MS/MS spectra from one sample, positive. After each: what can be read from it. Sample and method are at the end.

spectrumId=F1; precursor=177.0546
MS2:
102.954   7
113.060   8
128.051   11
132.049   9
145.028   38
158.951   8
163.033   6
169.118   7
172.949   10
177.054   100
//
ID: C10H9O3+; most likely C10H8O3 as [M+H]+. No structure assigned. RT = 3.1 min

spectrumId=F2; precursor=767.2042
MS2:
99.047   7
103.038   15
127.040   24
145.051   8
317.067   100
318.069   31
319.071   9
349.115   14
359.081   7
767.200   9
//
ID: Ion formula probably C34H39O20+. RT = 3.3 min

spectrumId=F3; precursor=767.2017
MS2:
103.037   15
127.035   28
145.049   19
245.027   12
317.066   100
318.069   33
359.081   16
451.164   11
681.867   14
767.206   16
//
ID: Ion formula probably C34H39O20+. RT = 3.3 min.
Fragment ions: 103.037 C4H7O3+; 145.049 C6H9O4+; 245.027 C9H9O8+; 317.066 C16H13O7+; 767.206 precursor

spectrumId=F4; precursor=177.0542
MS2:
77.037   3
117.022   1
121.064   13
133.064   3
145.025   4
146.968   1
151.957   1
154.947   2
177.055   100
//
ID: [M+H]+ of C10H8O3; probably herniarin, COc1ccc2ccc(=O)oc2c1 or a near isomer. Class: Coumarins and derivatives. RT = 3.3 min.
Fragment ions: 121.064 C8H9O+ (loss of C2O2); 133.064 C9H9O+ (loss of CO2); 177.055 precursor
Ranked candidates for C10H8O3 [M+H]+: 0.49 herniarin, COc1ccc2ccc(=O)oc2c1; 0.11 6-methoxycoumarin, COc1ccc2oc(=O)ccc2c1; 0.05 4-Methylumbelliferone, Cc1cc(=O)oc2cc(O)ccc12; 0.03 7-Hydroxy-6-methyl-2H-1-benzopyran-2-one, Cc1cc2ccc(=O)oc2cc1O; 0.32 not listed

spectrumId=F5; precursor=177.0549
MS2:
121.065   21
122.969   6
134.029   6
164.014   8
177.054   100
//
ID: C10H9O3+; most likely C10H8O3 as [M+H]+. No structure assigned. RT = 3.4 min.
Fragment ions: 121.065 C8H9O+ (loss of C2O2); 177.054 precursor
Ranked candidates for C10H8O3 [M+H]+: 0.24 5,5a-dihydro-4H-furo[2,3-g][1]benzofuran-7-one, O=C1C=C2c3occc3CCC2O1; 0.04 4-Methylumbelliferone, Cc1cc(=O)oc2cc(O)ccc12; 0.72 not listed

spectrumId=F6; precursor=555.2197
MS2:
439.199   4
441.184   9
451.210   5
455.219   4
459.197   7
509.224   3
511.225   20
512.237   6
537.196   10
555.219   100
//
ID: Ion formula probably C28H36NaO10+. RT = 3.5 min.
Fragment ions: 439.199 C22H31O9+; 441.184 C23H30NaO7+; 511.225 C27H36NaO8+ (loss of CO2); 555.219 precursor

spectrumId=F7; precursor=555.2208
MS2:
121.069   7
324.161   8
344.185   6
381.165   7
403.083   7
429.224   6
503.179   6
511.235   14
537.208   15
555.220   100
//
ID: Ion formula probably C28H36NaO10+. This scan alone may not settle the call. RT = 3.5 min

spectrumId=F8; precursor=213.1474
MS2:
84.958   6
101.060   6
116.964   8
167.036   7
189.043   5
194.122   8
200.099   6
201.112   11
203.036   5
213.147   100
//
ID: Ion formula probably C12H21O3+. This scan alone may not settle the call. RT = 3.7 min

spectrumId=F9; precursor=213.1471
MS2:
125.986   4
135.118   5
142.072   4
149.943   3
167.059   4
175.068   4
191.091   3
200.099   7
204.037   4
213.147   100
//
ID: Ion formula probably C12H21O3+. This scan alone may not settle the call. RT = 3.9 min

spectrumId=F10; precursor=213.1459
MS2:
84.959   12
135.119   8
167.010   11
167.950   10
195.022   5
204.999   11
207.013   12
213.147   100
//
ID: Ion formula probably C10H22NaO3+. This ion alone may not settle the call. RT = 4.0 min

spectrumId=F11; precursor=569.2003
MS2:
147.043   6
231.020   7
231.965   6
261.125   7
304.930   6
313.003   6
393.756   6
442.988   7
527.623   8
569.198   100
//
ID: Ion formula probably C28H34NaO11+. This ion alone may not settle the call. RT = 4.0 min

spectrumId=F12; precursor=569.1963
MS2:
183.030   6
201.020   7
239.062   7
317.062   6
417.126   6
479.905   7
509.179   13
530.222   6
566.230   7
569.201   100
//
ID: Ion formula probably C28H34NaO11+. This ion alone may not settle the call. RT = 4.1 min

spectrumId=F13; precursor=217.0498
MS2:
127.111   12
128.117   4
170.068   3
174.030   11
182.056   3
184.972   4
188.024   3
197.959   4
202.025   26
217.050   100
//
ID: Tentatively Bergapten, COc1c2ccoc2cc2oc(=O)ccc12 or a related isomer (C12H8O4, [M+H]+). RT = 4.3 min

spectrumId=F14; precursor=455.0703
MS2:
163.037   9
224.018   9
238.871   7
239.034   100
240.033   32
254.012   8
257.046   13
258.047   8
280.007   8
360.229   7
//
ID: Ion formula C24H16NaO8+; adduct and structure open. This scan alone may not settle the call. RT = 4.3 min.
Fragment ions: 257.046 C14H9O5+
Ranked candidates for C12H8O4 [2M+Na]+: 0.30 methoxsalen, COc1c2occc2cc2ccc(=O)oc12; 0.04 Isobergaptene, COc1cc2occc2c2oc(=O)ccc12; 0.03 sphondin, COc1cc2ccc(=O)oc2c2ccoc12; 0.63 not listed

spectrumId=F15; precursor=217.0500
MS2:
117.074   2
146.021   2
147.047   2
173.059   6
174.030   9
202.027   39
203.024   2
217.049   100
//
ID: Tentatively Isobergaptene, COc1cc2occc2c2oc(=O)ccc12 or a related isomer (C12H8O4, [M+H]+). Class: Coumarins and derivatives. RT = 4.4 min.
Fragment ions: 173.059 C11H9O2+ (loss of CO2); 217.049 precursor
Ranked candidates for C12H8O4 [M+H]+: 0.30 Bergapten, COc1c2ccoc2cc2oc(=O)ccc12; 0.06 2-methoxyfuro[3,2-g]chromen-5-one, COc1cc2cc3c(=O)ccoc3cc2o1; 0.04 4-methoxyfuro[2,3-f]chromen-7-one, COc1cc2oc(=O)ccc2c2occc12; 0.03 Isobergaptene, COc1cc2occc2c2oc(=O)ccc12; 0.03 2-methoxyfuro[3,2-g]chromen-7-one, COc1cc2cc3ccc(=O)oc3cc2o1; 0.54 not listed

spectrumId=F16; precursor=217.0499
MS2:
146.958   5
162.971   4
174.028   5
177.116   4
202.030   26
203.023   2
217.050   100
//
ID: Ion formula C12H9O4+; adduct and structure open. This scan alone may not settle the call. RT = 4.4 min

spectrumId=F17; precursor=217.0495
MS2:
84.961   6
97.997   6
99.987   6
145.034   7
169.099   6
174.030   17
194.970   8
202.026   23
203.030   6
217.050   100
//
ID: Ion formula C12H9O4+; adduct and structure open. RT = 4.4 min

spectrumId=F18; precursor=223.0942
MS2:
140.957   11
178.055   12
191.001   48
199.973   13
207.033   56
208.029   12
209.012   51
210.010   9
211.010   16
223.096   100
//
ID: Ion formula probably C12H15O4+. This scan alone may not settle the call. RT = 4.7 min

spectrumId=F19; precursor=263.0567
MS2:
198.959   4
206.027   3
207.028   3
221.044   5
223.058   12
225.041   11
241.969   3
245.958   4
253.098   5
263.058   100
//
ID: Likely siloxane background ion. This scan alone may not settle the call. RT = 4.8 min

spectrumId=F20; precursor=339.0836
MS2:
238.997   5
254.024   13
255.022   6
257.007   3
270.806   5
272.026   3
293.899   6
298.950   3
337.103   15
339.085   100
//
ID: Ion formula C17H16NaO6+; adduct and structure open. This scan alone may not settle the call. RT = 5.0 min

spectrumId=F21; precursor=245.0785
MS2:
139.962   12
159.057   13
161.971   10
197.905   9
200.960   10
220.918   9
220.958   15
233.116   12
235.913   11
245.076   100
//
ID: Ion formula probably C12H14NaO4+. This scan alone may not settle the call. RT = 5.1 min

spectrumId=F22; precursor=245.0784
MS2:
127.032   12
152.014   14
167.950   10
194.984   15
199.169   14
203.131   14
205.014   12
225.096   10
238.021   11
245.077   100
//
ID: Ion formula probably C12H14NaO4+. This scan alone may not settle the call. Much of the strong signal is not assigned to this ion. RT = 5.1 min

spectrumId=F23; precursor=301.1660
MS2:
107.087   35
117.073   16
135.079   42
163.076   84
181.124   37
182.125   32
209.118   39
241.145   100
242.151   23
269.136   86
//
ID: C15H25O6+; most likely C15H24O6 as [M+H]+. No structure assigned. This scan alone may not settle the call. RT = 5.7 min.
Fragment ions: 135.079 C9H11O+; 163.076 C10H11O2+; 209.118 C12H17O3+ (loss of C3H8O3); 241.145 C13H21O4+ (loss of C2H4O2); 269.136 C14H21O5+ (loss of CH4O)

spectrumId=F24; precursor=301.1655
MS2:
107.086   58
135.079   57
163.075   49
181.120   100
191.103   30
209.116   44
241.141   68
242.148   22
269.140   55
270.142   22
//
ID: Ion formula probably C15H25O6+. This ion alone may not settle the call. RT = 5.8 min

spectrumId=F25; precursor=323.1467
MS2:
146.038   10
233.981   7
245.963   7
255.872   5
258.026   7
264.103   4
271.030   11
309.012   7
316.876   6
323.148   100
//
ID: Ion formula probably C15H24NaO6+. This ion alone may not settle the call. RT = 6.0 min

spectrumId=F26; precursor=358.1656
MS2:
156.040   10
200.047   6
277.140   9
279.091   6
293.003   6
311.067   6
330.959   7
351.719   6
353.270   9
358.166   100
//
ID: Ion formula probably C20H24NO5+. RT = 6.3 min

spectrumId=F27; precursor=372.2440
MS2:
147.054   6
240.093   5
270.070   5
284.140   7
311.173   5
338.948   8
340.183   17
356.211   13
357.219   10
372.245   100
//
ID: Ion formula C25H30N3+; adduct and structure open. RT = 6.3 min

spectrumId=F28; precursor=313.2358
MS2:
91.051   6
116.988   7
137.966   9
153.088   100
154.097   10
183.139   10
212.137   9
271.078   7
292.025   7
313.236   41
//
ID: Ion formula probably C18H33O4+. This scan alone may not settle the call. Much of the strong signal is not assigned to this ion. RT = 7.8 min

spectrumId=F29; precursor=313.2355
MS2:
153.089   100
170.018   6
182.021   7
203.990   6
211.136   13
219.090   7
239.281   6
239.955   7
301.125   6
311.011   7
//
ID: Ion formula probably C18H33O4+. This scan alone may not settle the call. RT = 7.9 min.
Fragment ions: 153.089 C9H13O2+

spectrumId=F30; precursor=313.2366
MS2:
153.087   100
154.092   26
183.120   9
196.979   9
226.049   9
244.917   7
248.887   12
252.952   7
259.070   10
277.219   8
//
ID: Ion formula probably C18H33O4+. This scan alone may not settle the call. Much of the strong signal is not assigned to this ion. RT = 7.9 min

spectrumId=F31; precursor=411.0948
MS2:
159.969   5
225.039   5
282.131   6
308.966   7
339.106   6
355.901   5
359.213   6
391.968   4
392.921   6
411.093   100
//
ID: Ion formula probably C22H16N2NaO5+. This scan alone may not settle the call. RT = 8.0 min

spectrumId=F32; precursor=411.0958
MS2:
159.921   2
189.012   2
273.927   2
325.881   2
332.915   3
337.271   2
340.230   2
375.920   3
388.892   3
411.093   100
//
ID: Ion formula probably C22H16N2NaO5+. This scan alone may not settle the call. RT = 8.0 min

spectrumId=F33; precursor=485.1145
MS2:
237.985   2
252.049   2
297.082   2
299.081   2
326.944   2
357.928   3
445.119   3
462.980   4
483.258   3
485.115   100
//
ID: Ion formula probably C23H21F3N2NaO3S+. This ion alone may not settle the call. RT = 9.2 min

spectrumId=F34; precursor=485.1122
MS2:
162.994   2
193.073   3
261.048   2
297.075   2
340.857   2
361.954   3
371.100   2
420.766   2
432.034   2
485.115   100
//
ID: Ion formula probably C23H21F3N2NaO3S+. This ion alone may not settle the call. RT = 9.2 min

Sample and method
Instrument: maXis 4G
Study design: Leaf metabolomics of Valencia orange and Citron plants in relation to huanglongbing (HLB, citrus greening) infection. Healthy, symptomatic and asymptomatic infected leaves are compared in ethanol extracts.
Run type: blank
Data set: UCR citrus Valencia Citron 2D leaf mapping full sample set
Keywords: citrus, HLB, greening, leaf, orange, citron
